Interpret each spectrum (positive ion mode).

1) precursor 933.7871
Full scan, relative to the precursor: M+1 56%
{69.071, 2%} C5H9+
{74.097, 13%}
{81.071, 6%} C6H9+
{83.086, 3%} C6H11+
{95.086, 7%} C7H11+
{97.006, 3%}
{97.102, 2%} C7H13+
{109.102, 2%} C8H13+
{597.486, 2%} C37H66NaO4+
{601.521, 3%}
{603.537, 4%} C39H71O4+
{625.516, 7%}
{629.552, 10%}
{650.523, 2%}
{651.532, 20%}
{653.549, 3%} C41H74NaO4+
{679.567, 3%}
{933.788, 100%} C59H106NaO6+ precursor
Assignment: Ion formula C59H106NaO6+; adduct and structure open. Likely class: Glycerolipids. This ion alone may not settle the call. Confidence 0.98. Retention 1274 s. Collision energy 27.5.

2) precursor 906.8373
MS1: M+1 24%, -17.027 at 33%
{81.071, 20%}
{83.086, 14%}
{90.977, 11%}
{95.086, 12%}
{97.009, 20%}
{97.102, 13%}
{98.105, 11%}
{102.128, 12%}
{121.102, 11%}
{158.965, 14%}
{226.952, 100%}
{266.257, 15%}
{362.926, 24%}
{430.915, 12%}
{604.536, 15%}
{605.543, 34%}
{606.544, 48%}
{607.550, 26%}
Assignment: Ion formula probably C57H110NO6+. The selected precursor is its M+2 isotope peak. Retention 1278 s. Collision energy 27.5.

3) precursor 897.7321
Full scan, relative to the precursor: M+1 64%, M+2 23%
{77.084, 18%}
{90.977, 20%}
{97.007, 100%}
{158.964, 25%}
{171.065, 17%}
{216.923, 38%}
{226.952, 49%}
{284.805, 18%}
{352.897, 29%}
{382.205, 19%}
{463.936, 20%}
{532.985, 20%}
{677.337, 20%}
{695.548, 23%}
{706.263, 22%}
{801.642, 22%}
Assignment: Ion formula C55H102KO6+; adduct and structure open. This ion alone may not settle the call. Much of the strong signal is not assigned to this ion. Retention 1273 s. Collision energy 27.5.

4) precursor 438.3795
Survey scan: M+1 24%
{71.086, 4%} C5H11+
{80.949, 24%}
{89.060, 100%}
{90.977, 15%}
{97.008, 9%}
{98.920, 5%}
{107.071, 8%} C4H11O3+
{107.967, 12%}
{128.954, 7%}
{133.086, 100%}
{149.117, 16%} C7H17O3+
{151.097, 10%} C6H15O4+
{158.964, 13%}
{177.113, 19%}
{195.124, 9%} C8H19O5+
{216.923, 14%}
{226.952, 6%}
{239.149, 72%} C10H23O6+
Assignment: Likely formula C23H48O6 ([M+NH4]+, ion C23H52NO6+). Likely class: Organooxygen compounds. Confidence 0.90. Retention 1274 s. Collision energy 27.5.
Structure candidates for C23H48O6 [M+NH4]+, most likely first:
  30% 2-[2-[2-[2-(2-tridecoxyethoxy)ethoxy]ethoxy]ethoxy]ethanol, CCCCCCCCCCCCCOCCOCCOCCOCCOCCO
  7% CCCCCCCCCCCC(C)OCCOCCOCCOCCOCCO (in silico)
  63% other

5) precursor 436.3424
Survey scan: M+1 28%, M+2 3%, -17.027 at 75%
{57.071, 23%} C4H9+
{64.045, 7%}
{71.086, 42%} C5H11+
{72.963, 7%}
{74.097, 16%}
{89.060, 19%}
{96.922, 26%}
{97.006, 10%}
{97.009, 14%}
{128.954, 8%}
{133.086, 14%}
{149.024, 100%} C8H5O3+
{151.097, 8%} C6H15O4+
{164.921, 8%}
{167.034, 36%} C8H7O4+
{191.071, 13%} C11H11O3+
{209.081, 24%} C11H13O4+
{232.908, 20%}
Assignment: [M+NH4]+ of C26H42O4; a weak lead is Diisononyl phthalate, CC(C)CCCCCCOC(=O)c1ccccc1C(=O)OCCCCCCC(C)C or something close to it. Likely class: Benzene and substituted derivatives. Confidence 0.56. Retention 1281 s. Collision energy 27.5.
Structure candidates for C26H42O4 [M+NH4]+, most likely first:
  33% Diisononyl phthalate, CC(C)CCCCCCOC(=O)c1ccccc1C(=O)OCCCCCCC(C)C
  5% Dinonyl phthalate, CCCCCCCCCOC(=O)c1ccccc1C(=O)OCCCCCCCCC
  4% Octyl decyl phthalate, CCCCCCCCCCOC(=O)c1ccccc1C(=O)OCCCCCCCC
  3% CCCCCCCCCCOC(=O)c1ccccc1C(=O)OC(C)CCCC(C)C
  55% other

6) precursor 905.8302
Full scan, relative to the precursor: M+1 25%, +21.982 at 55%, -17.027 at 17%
{67.055, 15%} C5H7+
{69.071, 22%} C5H9+
{81.071, 28%} C6H9+
{83.086, 31%} C6H11+
{95.086, 37%} C7H11+
{96.090, 12%}
{97.007, 11%}
{97.102, 23%} C7H13+
{109.102, 20%} C8H13+
{111.117, 12%} C8H15+
{121.102, 18%} C9H13+
{135.117, 18%} C10H15+
{265.253, 18%} C18H33O+
{266.257, 20%}
{603.536, 12%} C39H71O4+
{604.539, 51%}
{605.543, 100%}
{606.546, 82%}
Assignment: Ion formula C56H109N2O6+; adduct and structure open. This ion alone may not settle the call. Confidence 0.97. Retention 1275 s. Collision energy 27.5.

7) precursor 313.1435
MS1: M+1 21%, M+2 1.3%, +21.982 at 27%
{57.071, 4%}
{59.050, 4%} C3H7O+
{66.024, 3%}
{91.055, 100%} C7H7+
{149.024, 30%} C8H5O3+
{159.021, 13%}
{191.071, 5%} C11H11O3+
{209.081, 6%} C11H13O4+
{215.084, 12%}
{219.078, 3%}
{275.141, 5%}
Assignment: [M+H]+ of C19H20O4; probably Benzyl butyl phthalate, CCCCOC(=O)c1ccccc1C(=O)OCc1ccccc1 or a near isomer. Likely class: Benzene and substituted derivatives. Confidence 0.83. Retention 1288 s. Collision energy 27.5.
Structure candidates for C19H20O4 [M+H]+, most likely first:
  83% Benzyl butyl phthalate, CCCCOC(=O)c1ccccc1C(=O)OCc1ccccc1
  17% other

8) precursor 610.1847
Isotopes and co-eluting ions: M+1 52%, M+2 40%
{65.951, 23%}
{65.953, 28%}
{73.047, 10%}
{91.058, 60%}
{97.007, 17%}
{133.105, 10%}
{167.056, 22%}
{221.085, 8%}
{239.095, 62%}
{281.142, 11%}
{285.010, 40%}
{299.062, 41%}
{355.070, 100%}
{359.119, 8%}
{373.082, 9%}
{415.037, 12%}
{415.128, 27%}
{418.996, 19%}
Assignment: Likely siloxane background ion. Confidence 0.95. Retention 1282 s. Collision energy 27.5.

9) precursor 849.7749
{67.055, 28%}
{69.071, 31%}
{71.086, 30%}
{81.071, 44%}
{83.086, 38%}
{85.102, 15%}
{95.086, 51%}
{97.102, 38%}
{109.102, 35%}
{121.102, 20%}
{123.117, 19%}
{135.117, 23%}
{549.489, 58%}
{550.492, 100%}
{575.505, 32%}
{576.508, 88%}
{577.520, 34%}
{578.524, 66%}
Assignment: Ion formula C53H102NO6+; adduct and structure open. Likely class: Glycerolipids. The selected precursor is its M+1 isotope peak. Confidence 0.97. Retention 1292 s. Collision energy 27.5.

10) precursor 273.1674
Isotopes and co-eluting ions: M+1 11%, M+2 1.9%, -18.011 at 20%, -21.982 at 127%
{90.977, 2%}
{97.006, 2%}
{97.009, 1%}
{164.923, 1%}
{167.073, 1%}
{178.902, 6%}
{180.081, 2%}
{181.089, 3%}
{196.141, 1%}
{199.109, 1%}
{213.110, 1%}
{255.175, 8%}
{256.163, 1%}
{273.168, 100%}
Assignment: Ion formula C12H26NaO5+; adduct and structure open. This ion alone may not settle the call. Retention 1281 s. Collision energy 27.5.

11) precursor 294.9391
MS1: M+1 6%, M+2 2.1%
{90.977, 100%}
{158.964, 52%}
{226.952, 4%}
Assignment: Likely inorganic or metal-containing ion. Confidence 0.80. Retention 1280 s. Collision energy 27.5.

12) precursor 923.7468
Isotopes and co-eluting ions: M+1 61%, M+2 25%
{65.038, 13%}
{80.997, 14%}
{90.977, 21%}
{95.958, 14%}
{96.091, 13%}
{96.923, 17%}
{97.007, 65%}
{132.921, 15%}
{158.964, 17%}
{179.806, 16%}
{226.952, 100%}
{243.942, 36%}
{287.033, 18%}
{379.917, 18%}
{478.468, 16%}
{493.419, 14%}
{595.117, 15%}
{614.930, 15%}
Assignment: Ion formula C57H104KO6+; adduct and structure open. This ion alone may not settle the call. Much of the strong signal is not assigned to this ion. Retention 1272 s. Collision energy 27.5.

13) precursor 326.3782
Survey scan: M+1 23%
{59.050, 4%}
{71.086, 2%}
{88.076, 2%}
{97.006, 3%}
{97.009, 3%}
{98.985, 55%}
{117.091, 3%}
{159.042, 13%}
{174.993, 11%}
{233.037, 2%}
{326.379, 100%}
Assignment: Ion formula probably C22H48N+. Retention 1290 s. Collision energy 27.5.

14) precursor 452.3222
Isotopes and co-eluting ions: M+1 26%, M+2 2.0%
{57.071, 7%} C4H9+
{89.060, 100%} C4H9O2+
{97.007, 9%}
{107.071, 16%} C4H11O3+
{133.086, 61%} C6H13O3+
{145.123, 58%} C8H17O2+
{149.118, 16%} C7H17O3+
{151.097, 9%} C6H15O4+
{155.071, 50%} C8H11O3+
{157.086, 13%} C8H13O3+
{163.133, 79%} C8H19O3+
{173.081, 7%} C8H13O4+
{177.113, 11%} C8H17O4+
{217.107, 24%} C10H17O5+
{239.149, 32%} C10H23O6+
{255.160, 13%}
{261.134, 9%}
{317.196, 32%}
Assignment: Likely Bis[2-(2-butoxyethoxy)ethyl] hexandioate, CCCCOCCOCCOC(=O)CCCCC(=O)OCCOCCOCCCC (C22H42O8, [M+NH4]+). Confidence 0.72. Retention 1271 s. Collision energy 27.5.
Structure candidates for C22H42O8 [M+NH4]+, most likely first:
  72% Bis[2-(2-butoxyethoxy)ethyl] hexandioate, CCCCOCCOCCOC(=O)CCCCC(=O)OCCOCCOCCCC
  28% other

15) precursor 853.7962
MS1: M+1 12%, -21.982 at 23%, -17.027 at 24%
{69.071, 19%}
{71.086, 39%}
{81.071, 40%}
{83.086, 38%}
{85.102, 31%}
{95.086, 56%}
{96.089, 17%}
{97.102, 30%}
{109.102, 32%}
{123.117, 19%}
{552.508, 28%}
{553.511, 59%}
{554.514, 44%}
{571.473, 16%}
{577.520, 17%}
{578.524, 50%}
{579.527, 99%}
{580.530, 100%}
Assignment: Ion formula C52H105N2O6+; adduct and structure open. This ion alone may not settle the call. Retention 1292 s. Collision energy 27.5.

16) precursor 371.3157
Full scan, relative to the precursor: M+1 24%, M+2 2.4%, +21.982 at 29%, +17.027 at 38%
{57.071, 23%} C4H9+
{71.086, 33%} C5H11+
{82.946, 6%}
{91.058, 20%}
{97.006, 11%}
{97.009, 6%}
{98.919, 6%}
{101.060, 37%} C5H9O2+
{111.045, 36%} C6H7O2+
{129.055, 100%} C6H9O3+
{133.105, 5%}
{147.065, 96%} C6H11O4+
{171.102, 29%} C9H15O3+
{189.112, 6%} C9H17O4+
{231.159, 7%} C12H23O4+
{268.263, 7%}
{285.010, 7%}
{329.084, 6%}
Assignment: Likely Di(2-ethylhexyl) adipate, CCCCC(CC)COC(=O)CCCCC(=O)OCC(CC)CCCC (C22H42O4, [M+H]+). Likely class: Fatty Acyls. Confidence 0.85. Retention 1289 s. Collision energy 27.5.
Structure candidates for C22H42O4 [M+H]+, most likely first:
  85% Di(2-ethylhexyl) adipate, CCCCC(CC)COC(=O)CCCCC(=O)OCC(CC)CCCC
  15% other

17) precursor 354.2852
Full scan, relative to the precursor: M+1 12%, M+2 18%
{59.050, 15%} C3H7O+
{80.949, 5%}
{82.946, 16%}
{87.045, 11%} C4H7O2+
{88.113, 7%}
{90.977, 19%}
{97.008, 5%}
{101.060, 6%} C5H9O2+
{101.097, 4%} C6H13O+
{102.128, 3%}
{103.076, 100%} C5H11O2+
{119.071, 4%} C5H11O3+
{158.964, 8%}
{163.133, 4%} C8H19O3+
Assignment: Tentatively CCCCOCCOCCOCOCCOCCOCCCC (C17H36O6, [M+NH4]+). Confidence 0.61. Retention 1272 s. Collision energy 27.5.
Structure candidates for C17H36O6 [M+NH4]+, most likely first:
  61% CCCCOCCOCCOCOCCOCCOCCCC
  39% other

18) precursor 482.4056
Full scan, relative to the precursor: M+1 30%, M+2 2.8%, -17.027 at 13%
{69.071, 5%} C5H9+
{89.060, 100%}
{90.977, 5%}
{97.006, 12%}
{97.009, 6%}
{102.128, 3%}
{107.071, 10%} C4H11O3+
{113.970, 3%}
{121.123, 6%}
{133.086, 91%}
{149.117, 18%} C7H17O3+
{177.112, 26%}
{195.123, 8%} C8H19O5+
{218.920, 4%}
{239.150, 5%} C10H23O6+
{263.855, 4%}
{283.176, 40%} C12H27O7+
{454.681, 3%}
Assignment: Likely formula C25H52O7 ([M+NH4]+, ion C25H56NO7+). Likely class: Organooxygen compounds. Confidence 0.89. Retention 1279 s. Collision energy 27.5.
Structure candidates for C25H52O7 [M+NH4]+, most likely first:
  27% CCCCCCCCCCCCCOCCOCCOCCOCCOCCOCCO
  8% CCCCCCCCCCCC(C)OCCOCCOCCOCCOCCOCCO (in silico)
  65% other

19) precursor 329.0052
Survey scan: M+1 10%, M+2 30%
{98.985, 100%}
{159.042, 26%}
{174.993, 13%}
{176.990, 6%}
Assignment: Ion formula probably C9H19Cl3O4P+. The selected precursor is its M+2 isotope peak. Retention 1273 s. Collision energy 27.5.

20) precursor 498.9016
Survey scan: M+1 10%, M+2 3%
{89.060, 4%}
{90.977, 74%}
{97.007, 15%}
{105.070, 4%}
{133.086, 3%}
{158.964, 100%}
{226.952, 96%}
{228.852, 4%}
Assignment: Reads as salt cluster ion (C7H3O10F6Na6+). Confidence 0.96. Retention 1287 s. Collision energy 27.5.

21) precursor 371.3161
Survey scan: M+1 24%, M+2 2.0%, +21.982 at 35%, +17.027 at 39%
{57.071, 27%} C4H9+
{71.086, 36%} C5H11+
{73.048, 5%}
{82.946, 7%}
{89.060, 5%}
{91.058, 20%}
{97.005, 7%}
{97.008, 23%}
{101.060, 41%} C5H9O2+
{111.045, 37%} C6H7O2+
{129.055, 100%} C6H9O3+
{147.066, 97%} C6H11O4+
{171.102, 34%} C9H15O3+
{189.112, 7%} C9H17O4+
{231.160, 7%} C12H23O4+
{268.264, 9%}
{285.011, 14%}
{329.084, 9%}
Assignment: Likely Di(2-ethylhexyl) adipate, CCCCC(CC)COC(=O)CCCCC(=O)OCC(CC)CCCC (C22H42O4, [M+H]+). Likely class: Fatty Acyls. Confidence 0.86. Retention 1268 s. Collision energy 27.5.
Structure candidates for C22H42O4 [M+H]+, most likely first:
  86% Di(2-ethylhexyl) adipate, CCCCC(CC)COC(=O)CCCCC(=O)OCC(CC)CCCC
  14% other

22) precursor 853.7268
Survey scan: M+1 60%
{71.086, 13%} C5H11+
{81.071, 16%} C6H9+
{83.086, 14%} C6H11+
{85.102, 10%} C6H13+
{95.086, 18%} C7H11+
{109.102, 13%} C8H13+
{549.489, 11%}
{552.510, 11%}
{553.511, 21%}
{554.513, 14%}
{571.471, 19%} C35H64NaO4+
{577.520, 12%}
{578.524, 15%}
{579.527, 29%}
{580.530, 24%}
{597.486, 13%} C37H66NaO4+
{599.502, 11%} C37H68NaO4+
{853.726, 100%} C53H98NaO6+ precursor
Assignment: Ion formula probably C53H98NaO6+. Likely class: Glycerolipids. Confidence 0.73. Retention 1287 s. Collision energy 27.5.

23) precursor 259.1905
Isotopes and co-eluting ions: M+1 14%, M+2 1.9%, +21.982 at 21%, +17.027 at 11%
{57.071, 10%} C4H9+
{97.008, 8%}
{101.060, 43%} C5H9O2+
{111.045, 44%} C6H7O2+
{129.019, 39%}
{129.055, 100%} C6H9O3+
{147.065, 36%} C6H11O4+
{167.073, 8%}
{171.102, 13%} C9H15O3+
{185.118, 14%} C10H17O3+
{189.113, 9%} C9H17O4+
{199.094, 4%}
{203.128, 4%} C10H19O4+
{217.159, 4%}
{231.160, 4%} C12H23O4+
{245.175, 7%} C13H25O4+
Assignment: Likely formula C14H26O4 ([M+H]+, ion C14H27O4+). Likely class: Fatty Acyls. Confidence 1.00. Retention 1293 s. Collision energy 27.5.
Structure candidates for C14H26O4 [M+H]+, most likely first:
  30% Diisobutyl adipate, CC(C)COC(=O)CCCCC(=O)OCC(C)C
  21% dibutyladipate, CCCCOC(=O)CCCCC(=O)OCCCC
  49% other

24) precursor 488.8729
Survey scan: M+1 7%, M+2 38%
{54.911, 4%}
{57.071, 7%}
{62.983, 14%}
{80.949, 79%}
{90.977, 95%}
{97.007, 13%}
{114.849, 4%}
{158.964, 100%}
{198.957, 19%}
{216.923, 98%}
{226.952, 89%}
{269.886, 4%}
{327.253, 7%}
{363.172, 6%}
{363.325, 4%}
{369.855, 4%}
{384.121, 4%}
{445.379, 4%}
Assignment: Likely inorganic or metal-containing ion. Confidence 0.80. Retention 1287 s. Collision energy 27.5.

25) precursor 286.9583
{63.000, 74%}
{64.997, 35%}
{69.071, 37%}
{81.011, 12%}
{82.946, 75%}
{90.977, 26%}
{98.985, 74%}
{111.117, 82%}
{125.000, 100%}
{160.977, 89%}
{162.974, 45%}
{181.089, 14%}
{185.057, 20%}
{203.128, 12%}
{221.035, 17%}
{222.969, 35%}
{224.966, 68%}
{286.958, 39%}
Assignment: [M+H]+ of C6H12Cl3O4P: Tris(2-chloroethyl) phosphate, O=P(OCCCl)(OCCCl)OCCCl. The selected precursor is its M+2 isotope peak. Confidence 0.92. The spectrum may be mixed. Retention 1271 s. Collision energy 27.5.

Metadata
Species: Homo sapiens
Acquired on: Thermo Q Exactive Orbitrap
Preparation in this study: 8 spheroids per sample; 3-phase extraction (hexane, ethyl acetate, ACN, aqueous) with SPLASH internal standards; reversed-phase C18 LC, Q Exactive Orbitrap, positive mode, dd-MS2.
Sample metadata: time: day 6; method: hexane phase; reversed phase C18; positive mode; treatment: adipogenic differentiation cocktail; extract: hexane phase; material: Adipocyte spheroids; strain: TERT-hWA
Dataset: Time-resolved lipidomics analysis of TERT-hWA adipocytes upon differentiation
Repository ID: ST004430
